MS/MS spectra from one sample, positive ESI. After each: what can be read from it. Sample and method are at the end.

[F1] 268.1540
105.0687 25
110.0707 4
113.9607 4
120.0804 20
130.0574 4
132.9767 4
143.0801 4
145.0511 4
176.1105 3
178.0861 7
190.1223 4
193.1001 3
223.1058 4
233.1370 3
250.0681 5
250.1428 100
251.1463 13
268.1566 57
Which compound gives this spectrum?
Precursor loses H2O to 250.1428. Candidate ion formulas, none certain: C14H22NO4+ (score 0.95, explains 55%). Top candidate: [M+H]+ of C14H21NO4. If C14H22NO4+: fragments: 250.1428 C14H20NO3+, 178.0861 C10H12NO2+, 120.0804 C8H10N+, 105.0687 C8H9+. RT = 146 s

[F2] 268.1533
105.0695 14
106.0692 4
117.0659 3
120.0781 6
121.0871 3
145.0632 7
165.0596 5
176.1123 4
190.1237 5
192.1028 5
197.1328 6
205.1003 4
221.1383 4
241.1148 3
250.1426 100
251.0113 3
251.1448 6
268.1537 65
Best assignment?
C14H22NO4+; most likely C14H21NO4 as [M+H]+. No structure assigned. RT = 147 s.
Annotated peaks: m/z 105.0695 C8H9+ (loss of C6H13NO4); m/z 145.0632 C10H9O+ (loss of C4H13NO3); m/z 250.1426 C14H20NO3+ (loss of H2O); m/z 268.1537 C14H22NO4+ precursor

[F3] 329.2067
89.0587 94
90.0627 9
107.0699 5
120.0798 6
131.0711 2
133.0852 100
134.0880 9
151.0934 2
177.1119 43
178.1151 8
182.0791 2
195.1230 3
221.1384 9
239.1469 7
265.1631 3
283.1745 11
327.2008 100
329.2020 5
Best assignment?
By mass alone: 120.0798 C8H10N+, 107.0699 C4H11O3+, 89.0587 C4H9O2+. RT = 152 s

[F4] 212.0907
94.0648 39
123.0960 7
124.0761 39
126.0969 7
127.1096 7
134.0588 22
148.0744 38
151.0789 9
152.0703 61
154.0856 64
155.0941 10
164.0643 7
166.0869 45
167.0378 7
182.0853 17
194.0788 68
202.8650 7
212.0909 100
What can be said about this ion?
C10H14NO4+; most likely C10H13NO4 as [M+H]+. No structure assigned. RT = 153 s.
Annotated peaks: m/z 94.0648 C6H8N+ (loss of C4H6O4); m/z 124.0761 C7H10NO+ (loss of C3H4O3); m/z 134.0588 C8H8NO+ (loss of C2H6O3); m/z 148.0744 C9H10NO+ (loss of CH2O2 + H2O); m/z 152.0703 C8H10NO2+ (loss of C2H4O2); m/z 154.0856 C8H12NO2+ (loss of C2H2O2); m/z 212.0909 C10H14NO4+ precursor

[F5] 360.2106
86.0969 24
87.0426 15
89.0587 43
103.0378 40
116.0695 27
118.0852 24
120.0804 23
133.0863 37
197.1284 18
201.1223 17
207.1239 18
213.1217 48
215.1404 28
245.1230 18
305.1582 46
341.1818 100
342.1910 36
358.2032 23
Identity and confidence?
Ion formula probably C16H30N3O6+. A better scan would help confirm this. RT = 154 s.
Chance of each structure for C16H29N3O6 [M+H]+: Ile-Glu-Val, CCC(C)C(N)C(=O)NC(CCC(=O)O)C(=O)NC(C(=O)O)C(C)C (0.05); Leu-Glu-Val, CC(C)CC(N)C(=O)NC(CCC(=O)O)C(=O)NC(C(=O)O)C(C)C (0.05); something else (0.90)
Annotated peaks: m/z 86.0969 C5H12N+; m/z 89.0587 C4H9O2+; m/z 103.0378 C4H7O3+; m/z 116.0695 C5H10NO2+; m/z 118.0852 C5H12NO2+; m/z 120.0804 C8H10N+; m/z 133.0863 C6H13O3+; m/z 197.1284 C10H17N2O2+ (loss of C6H13NO4); m/z 201.1223 C9H17N2O3+ (loss of C7H13NO3); m/z 207.1239 C12H17NO2+•; m/z 213.1217 C10H17N2O3+ (loss of C6H13NO3); m/z 215.1404 C13H17N3+•

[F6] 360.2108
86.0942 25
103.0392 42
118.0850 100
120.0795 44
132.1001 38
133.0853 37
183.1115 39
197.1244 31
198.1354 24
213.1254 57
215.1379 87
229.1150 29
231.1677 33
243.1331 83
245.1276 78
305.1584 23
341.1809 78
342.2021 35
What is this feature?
C16H30N3O6+; most likely C16H29N3O6 as [M+H]+. No structure assigned. RT = 155 s.
Annotated peaks: m/z 103.0392 C4H7O3+; m/z 118.0850 C5H12NO2+; m/z 120.0795 C8H10N+; m/z 133.0853 C6H13O3+; m/z 183.1115 C9H15N2O2+ (loss of C7H15NO4); m/z 213.1254 C15H17O+ (loss of CH13N3O5); m/z 215.1379 C10H19N2O3+ (loss of C6H11NO3); m/z 231.1677 C11H23N2O3+ (loss of C5H7NO3); m/z 243.1331 C11H19N2O4+ (loss of C5H11NO2); m/z 245.1276 C14H17N2O2+ (loss of C2H13NO4); m/z 342.2021 C16H28N3O5+ (loss of H2O)

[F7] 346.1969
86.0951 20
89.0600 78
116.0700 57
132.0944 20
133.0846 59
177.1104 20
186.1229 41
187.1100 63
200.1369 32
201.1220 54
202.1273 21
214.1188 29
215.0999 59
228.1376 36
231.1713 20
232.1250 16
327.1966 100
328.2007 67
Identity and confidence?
Ion formula C15H28N3O6+; adduct and structure open. A better scan would help confirm this. RT = 155 s

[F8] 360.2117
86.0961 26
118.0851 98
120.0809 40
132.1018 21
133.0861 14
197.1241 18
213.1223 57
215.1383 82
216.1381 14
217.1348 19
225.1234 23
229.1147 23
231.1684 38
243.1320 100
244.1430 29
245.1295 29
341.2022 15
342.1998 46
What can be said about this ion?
C16H30N3O6+; most likely C16H29N3O6 as [M+H]+. No structure assigned. RT = 156 s.
Annotated peaks: m/z 86.0961 C5H12N+; m/z 118.0851 C5H12NO2+; m/z 120.0809 C8H10N+; m/z 132.1018 C6H14NO2+; m/z 133.0861 C6H13O3+; m/z 213.1223 C10H17N2O3+ (loss of C6H13NO3); m/z 215.1383 C10H19N2O3+ (loss of C6H11NO3); m/z 216.1381 C14H18NO+ (loss of C2H12N2O5); m/z 225.1234 C11H17N2O3+ (loss of C5H13NO3); m/z 231.1684 C11H23N2O3+ (loss of C5H7NO3); m/z 243.1320 C11H19N2O4+ (loss of C5H11NO2); m/z 244.1430 C14H18N3O+ (loss of C2H12O5); m/z 342.1998 C16H28N3O5+ (loss of H2O)

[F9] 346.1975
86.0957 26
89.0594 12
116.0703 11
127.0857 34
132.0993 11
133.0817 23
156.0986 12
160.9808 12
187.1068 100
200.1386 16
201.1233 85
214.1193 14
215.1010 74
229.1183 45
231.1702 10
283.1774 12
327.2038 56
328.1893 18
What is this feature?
Ion formula probably C15H28N3O6+. RT = 156 s.
Chance of each structure for C15H27N3O6 [M+H]+: Val-Asp-Leu, CC(C)CC(NC(=O)C(CC(=O)O)NC(=O)C(N)C(C)C)C(=O)O (0.13); Leu-Asp-Val, CC(C)CC(N)C(=O)NC(CC(=O)O)C(=O)NC(C(=O)O)C(C)C (0.13); Ile-Asp-Val, CCC(C)C(N)C(=O)NC(CC(=O)O)C(=O)NC(C(=O)O)C(C)C (0.09); Val-Asp-Ile, CCC(C)C(NC(=O)C(CC(=O)O)NC(=O)C(N)C(C)C)C(=O)O (0.08); something else (0.57)
Annotated peaks: m/z 86.0957 C5H12N+; m/z 89.0594 C4H9O2+; m/z 116.0703 C5H10NO2+; m/z 127.0857 C6H11N2O+; m/z 187.1068 C8H15N2O3+ (loss of C7H13NO3); m/z 200.1386 C9H18N3O2+ (loss of C6H10O4); m/z 201.1233 C9H17N2O3+ (loss of C6H11NO3); m/z 215.1010 C9H15N2O4+ (loss of C6H13NO2); m/z 229.1183 C10H17N2O4+ (loss of C5H11NO2); m/z 231.1702 C11H23N2O3+ (loss of C4H5NO3)

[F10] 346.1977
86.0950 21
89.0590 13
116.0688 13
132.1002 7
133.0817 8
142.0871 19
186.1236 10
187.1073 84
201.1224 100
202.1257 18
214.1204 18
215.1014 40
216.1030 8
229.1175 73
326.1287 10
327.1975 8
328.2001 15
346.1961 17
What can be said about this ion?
C15H28N3O6+; most likely C15H27N3O6 as [M+H]+. No structure assigned. RT = 157 s.
Annotated peaks: m/z 86.0950 C5H12N+; m/z 89.0590 C4H9O2+; m/z 186.1236 C8H16N3O2+ (loss of C7H12O4); m/z 187.1073 C8H15N2O3+ (loss of C7H13NO3); m/z 201.1224 C9H17N2O3+ (loss of C6H11NO3); m/z 214.1204 C14H16NO+ (loss of CH12N2O5); m/z 215.1014 C9H15N2O4+ (loss of C6H13NO2); m/z 229.1175 C10H17N2O4+ (loss of C5H11NO2); m/z 346.1961 C15H28N3O6+ precursor

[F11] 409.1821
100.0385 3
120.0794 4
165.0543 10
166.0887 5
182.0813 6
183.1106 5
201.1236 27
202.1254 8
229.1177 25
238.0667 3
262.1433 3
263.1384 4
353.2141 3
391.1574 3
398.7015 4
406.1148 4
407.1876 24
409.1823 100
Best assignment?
Precursor loses C6H12O6 to 229.1177. By mass alone: 120.0794 C8H10N+, 100.0385 C4H6NO2+. RT = 159 s

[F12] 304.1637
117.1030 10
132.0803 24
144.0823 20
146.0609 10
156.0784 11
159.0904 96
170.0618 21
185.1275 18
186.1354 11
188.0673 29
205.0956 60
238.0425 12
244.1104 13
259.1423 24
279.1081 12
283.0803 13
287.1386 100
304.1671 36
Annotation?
Tentatively tryptophylvaline, CC(C)C(NC(=O)C(N)Cc1c[nH]c2ccccc12)C(=O)O or a related isomer (C16H21N3O3, [M+H]+). Likely class: Carboxylic acids and derivatives. RT = 161 s.
Chance of each structure for C16H21N3O3 [M+H]+: tryptophylvaline, CC(C)C(NC(=O)C(N)Cc1c[nH]c2ccccc12)C(=O)O (0.51); Val-trp, CC(C)C(N)C(=O)NC(Cc1c[nH]c2ccccc12)C(=O)O (0.11); something else (0.38)
Annotated peaks: m/z 132.0803 C9H10N+ (loss of C7H12N2O3); m/z 159.0904 C10H11N2+ (loss of C6H11NO3); m/z 185.1275 C9H17N2O2+ (loss of C7H5NO); m/z 205.0956 C11H13N2O2+ (loss of C5H9NO); m/z 259.1423 C15H19N2O2+ (loss of CH3NO); m/z 287.1386 C16H19N2O3+ (loss of NH3); m/z 304.1671 C16H22N3O3+ precursor

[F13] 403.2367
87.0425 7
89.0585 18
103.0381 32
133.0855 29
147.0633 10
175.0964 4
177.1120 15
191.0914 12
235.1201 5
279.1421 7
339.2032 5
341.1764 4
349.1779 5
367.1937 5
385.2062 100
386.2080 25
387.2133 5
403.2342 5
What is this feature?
Reads as magnesium adduct ion (MgC14H36N4O6Na+). RT = 162 s

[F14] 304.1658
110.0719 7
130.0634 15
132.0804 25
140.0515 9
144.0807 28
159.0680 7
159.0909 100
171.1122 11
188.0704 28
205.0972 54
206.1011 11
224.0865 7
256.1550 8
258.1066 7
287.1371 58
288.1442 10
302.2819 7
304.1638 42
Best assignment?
Likely Val-trp, CC(C)C(N)C(=O)NC(Cc1c[nH]c2ccccc12)C(=O)O or a close isomer (C16H21N3O3, [M+H]+). Likely class: Carboxylic acids and derivatives. RT = 162 s.
Chance of each structure for C16H21N3O3 [M+H]+: Val-trp, CC(C)C(N)C(=O)NC(Cc1c[nH]c2ccccc12)C(=O)O (0.29); tryptophylvaline, CC(C)C(NC(=O)C(N)Cc1c[nH]c2ccccc12)C(=O)O (0.23); 2-(2-aminopentanoylamino)-3-(1H-indol-3-yl)propanoic acid, CCCC(N)C(=O)NC(Cc1c[nH]c2ccccc12)C(=O)O (0.04); something else (0.44)
Annotated peaks: m/z 132.0804 C9H10N+ (loss of C7H12N2O3); m/z 144.0807 C10H10N+ (loss of C6H12N2O3); m/z 159.0909 C10H11N2+ (loss of C6H11NO3); m/z 171.1122 C8H15N2O2+ (loss of C8H7NO); m/z 188.0704 C11H10NO2+ (loss of C5H12N2O); m/z 205.0972 C11H13N2O2+ (loss of C5H9NO); m/z 287.1371 C16H19N2O3+ (loss of NH3); m/z 288.1442 C16H20N2O3+•; m/z 304.1638 C16H22N3O3+ precursor

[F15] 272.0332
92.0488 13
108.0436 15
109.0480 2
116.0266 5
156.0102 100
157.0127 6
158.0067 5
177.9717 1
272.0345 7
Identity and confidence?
[M+H]+ of C9H10N4O2S2; best candidate, uncertain: sulfamethizole, Cc1nnc(NS(=O)(=O)c2ccc(N)cc2)s1. What was isolated is the M+1 isotope of that ion. RT = 162 s

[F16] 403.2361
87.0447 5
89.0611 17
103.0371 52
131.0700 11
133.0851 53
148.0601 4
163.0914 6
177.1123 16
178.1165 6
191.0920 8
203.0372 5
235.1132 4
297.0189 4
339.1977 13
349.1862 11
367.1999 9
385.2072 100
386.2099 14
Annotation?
Reads as magnesium adduct ion (MgC14H36N4O6Na+). RT = 163 s

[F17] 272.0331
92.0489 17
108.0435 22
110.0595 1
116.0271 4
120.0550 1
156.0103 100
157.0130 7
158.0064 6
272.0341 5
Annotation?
Candidate ion formulas, none certain: C9H10N3O5S+ (score 0.82, explains 92%). Top candidate: [M+H]+ of C9H9N3O5S. If C9H10N3O5S+: peaks explained: 156.0103 C6H6NO2S+, 116.0271 C3H6N3S+, 108.0435 C6H6NO+, 92.0489 C6H6N+. RT = 163 s

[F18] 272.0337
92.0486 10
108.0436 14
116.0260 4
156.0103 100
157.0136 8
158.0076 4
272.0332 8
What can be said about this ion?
Candidate ion formulas, none certain: C9H10N3O5S+ (score 0.87, explains 100%). Top candidate: [M+H]+ of C9H9N3O5S. If C9H10N3O5S+: fragment formulas: 156.0103 C6H6NO2S+, 108.0436 C6H6NO+, 92.0486 C6H6N+. RT = 164 s

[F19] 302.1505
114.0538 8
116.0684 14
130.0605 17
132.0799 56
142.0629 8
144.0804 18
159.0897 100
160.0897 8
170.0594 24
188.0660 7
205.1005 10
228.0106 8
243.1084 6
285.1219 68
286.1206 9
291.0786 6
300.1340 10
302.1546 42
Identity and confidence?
Ion formula C16H20N3O3+; adduct and structure open. Likely class: Carboxylic acids and derivatives. RT = 166 s.
Annotated peaks: m/z 114.0538 C5H8NO2+ (loss of C11H12N2O); m/z 130.0605 C4H8N3O2+ (loss of C12H12O); m/z 132.0799 C9H10N+ (loss of C7H10N2O3); m/z 144.0804 C10H10N+ (loss of C6H10N2O3); m/z 170.0594 C11H8NO+ (loss of C5H12N2O2); m/z 285.1219 C16H17N2O3+ (loss of NH3)

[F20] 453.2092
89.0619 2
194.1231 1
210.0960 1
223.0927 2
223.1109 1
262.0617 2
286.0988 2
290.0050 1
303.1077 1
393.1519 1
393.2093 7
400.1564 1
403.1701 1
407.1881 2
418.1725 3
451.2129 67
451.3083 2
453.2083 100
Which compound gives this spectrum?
Ion formula probably C24H31F2O6+. A better scan would help confirm this. RT = 167 s

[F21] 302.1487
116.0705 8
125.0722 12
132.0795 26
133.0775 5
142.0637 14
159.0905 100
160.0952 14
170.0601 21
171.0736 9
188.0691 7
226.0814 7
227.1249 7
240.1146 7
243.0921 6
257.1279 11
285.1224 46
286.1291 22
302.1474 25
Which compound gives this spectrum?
Tentatively trp-pro, NC(Cc1c[nH]c2ccccc12)C(=O)N1CCCC1C(=O)O or a related isomer (C16H19N3O3, [M+H]+). Likely class: Carboxylic acids and derivatives. RT = 167 s.
Chance of each structure for C16H19N3O3 [M+H]+: trp-pro, NC(Cc1c[nH]c2ccccc12)C(=O)N1CCCC1C(=O)O (0.60); NC(Cc1cc2ccccc2[nH]1)C(=O)N1CCCC1C(=O)O (0.06); something else (0.34)
Annotated peaks: m/z 116.0705 C5H10NO2+ (loss of C11H10N2O); m/z 132.0795 C9H10N+ (loss of C7H10N2O3); m/z 142.0637 C10H8N+ (loss of C6H12N2O3); m/z 159.0905 C10H11N2+ (loss of C6H9NO3); m/z 170.0601 C11H8NO+ (loss of C5H12N2O2); m/z 188.0691 C11H10NO2+ (loss of C5H10N2O); m/z 257.1279 C15H17N2O2+ (loss of CH3NO); m/z 285.1224 C16H17N2O3+ (loss of NH3); m/z 286.1291 C16H18N2O3+•; m/z 302.1474 C16H20N3O3+ precursor

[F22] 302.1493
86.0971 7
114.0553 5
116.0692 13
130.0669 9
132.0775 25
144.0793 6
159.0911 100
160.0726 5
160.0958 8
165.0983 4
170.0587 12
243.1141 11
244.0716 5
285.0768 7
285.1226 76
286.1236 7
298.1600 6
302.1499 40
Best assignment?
Likely trp-pro, NC(Cc1c[nH]c2ccccc12)C(=O)N1CCCC1C(=O)O or a close isomer (C16H19N3O3, [M+H]+). Likely class: Carboxylic acids and derivatives. RT = 168 s.
Chance of each structure for C16H19N3O3 [M+H]+: trp-pro, NC(Cc1c[nH]c2ccccc12)C(=O)N1CCCC1C(=O)O (0.82); something else (0.18)
Annotated peaks: m/z 114.0553 C5H8NO2+ (loss of C11H12N2O); m/z 116.0692 C5H10NO2+ (loss of C11H10N2O); m/z 144.0793 C10H10N+ (loss of C6H10N2O3); m/z 159.0911 C10H11N2+ (loss of C6H9NO3); m/z 170.0587 C11H8NO+ (loss of C5H12N2O2); m/z 244.0716 C12H10N3O3+ (loss of C4H10); m/z 285.1226 C16H17N2O3+ (loss of NH3); m/z 302.1499 C16H20N3O3+ precursor

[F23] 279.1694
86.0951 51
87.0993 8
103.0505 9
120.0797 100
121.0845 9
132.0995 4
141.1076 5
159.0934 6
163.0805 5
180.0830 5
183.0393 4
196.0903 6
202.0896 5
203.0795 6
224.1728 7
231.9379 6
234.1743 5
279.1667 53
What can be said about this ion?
By mass alone: 120.0797 C8H10N+, 86.0951 C5H12N+. Candidate ion formulas, none certain: C15H23N2O3+ (score 0.28, explains 39%). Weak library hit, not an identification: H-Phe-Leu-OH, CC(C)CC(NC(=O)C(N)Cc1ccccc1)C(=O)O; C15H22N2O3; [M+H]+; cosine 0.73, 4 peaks. RT = 168 s

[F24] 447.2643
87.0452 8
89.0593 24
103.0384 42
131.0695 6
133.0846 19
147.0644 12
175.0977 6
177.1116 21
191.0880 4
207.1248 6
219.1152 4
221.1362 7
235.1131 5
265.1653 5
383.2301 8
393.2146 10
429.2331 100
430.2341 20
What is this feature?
By mass alone: 103.0384 C4H7O3+, 89.0593 C4H9O2+. RT = 169 s

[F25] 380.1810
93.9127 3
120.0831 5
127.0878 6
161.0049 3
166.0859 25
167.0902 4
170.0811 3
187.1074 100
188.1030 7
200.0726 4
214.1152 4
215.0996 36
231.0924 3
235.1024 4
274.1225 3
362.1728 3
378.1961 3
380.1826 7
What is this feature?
Tentatively Asp-Val-Phe, CC(C)C(NC(=O)C(N)CC(=O)O)C(=O)NC(Cc1ccccc1)C(=O)O or a related isomer (C18H25N3O6, [M+H]+). Likely class: Polypeptides. A better scan would help confirm this. RT = 169 s.
Chance of each structure for C18H25N3O6 [M+H]+: Asp-Val-Phe, CC(C)C(NC(=O)C(N)CC(=O)O)C(=O)NC(Cc1ccccc1)C(=O)O (0.67); something else (0.33)
Annotated peaks: m/z 166.0859 C9H12NO2+; m/z 187.1074 C8H15N2O3+ (loss of C10H11NO3); m/z 188.1030 C7H14N3O3+ (loss of C11H12O3); m/z 380.1826 C18H26N3O6+ precursor

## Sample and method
Organism: Homo sapiens
Instrument: maXis
Study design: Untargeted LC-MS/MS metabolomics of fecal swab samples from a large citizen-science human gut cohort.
Material: feces
Extract: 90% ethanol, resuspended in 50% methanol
Clinical group: unhealthy (not otherwise specified)
Data set: AmericanGut3K dataset
